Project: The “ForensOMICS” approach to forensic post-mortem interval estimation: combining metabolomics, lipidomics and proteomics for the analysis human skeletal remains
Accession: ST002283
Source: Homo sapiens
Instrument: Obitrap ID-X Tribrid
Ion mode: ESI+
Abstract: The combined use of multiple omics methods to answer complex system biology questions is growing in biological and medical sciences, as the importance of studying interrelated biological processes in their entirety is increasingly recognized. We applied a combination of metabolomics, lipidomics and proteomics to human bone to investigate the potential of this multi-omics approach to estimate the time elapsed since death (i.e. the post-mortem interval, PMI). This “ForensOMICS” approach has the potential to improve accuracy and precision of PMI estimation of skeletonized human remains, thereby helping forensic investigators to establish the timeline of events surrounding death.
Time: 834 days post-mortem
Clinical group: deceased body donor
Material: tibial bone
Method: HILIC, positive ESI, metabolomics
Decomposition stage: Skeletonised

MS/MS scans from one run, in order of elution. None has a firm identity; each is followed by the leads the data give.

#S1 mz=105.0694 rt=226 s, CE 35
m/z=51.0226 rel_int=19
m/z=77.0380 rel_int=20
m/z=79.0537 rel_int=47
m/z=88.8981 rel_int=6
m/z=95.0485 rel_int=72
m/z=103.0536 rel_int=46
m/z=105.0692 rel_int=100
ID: Ion formula C8H9+; adduct and structure open.

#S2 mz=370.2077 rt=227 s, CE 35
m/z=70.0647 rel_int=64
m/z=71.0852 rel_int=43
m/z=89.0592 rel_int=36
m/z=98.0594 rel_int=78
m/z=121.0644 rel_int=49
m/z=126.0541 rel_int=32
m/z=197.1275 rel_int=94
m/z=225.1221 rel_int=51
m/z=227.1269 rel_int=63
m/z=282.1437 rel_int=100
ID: Not annotated.

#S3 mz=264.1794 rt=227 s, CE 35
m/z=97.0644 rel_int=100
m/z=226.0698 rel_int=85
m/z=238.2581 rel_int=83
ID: Ion formula C12H26NO5+; adduct and structure open. This scan alone may not settle the call.
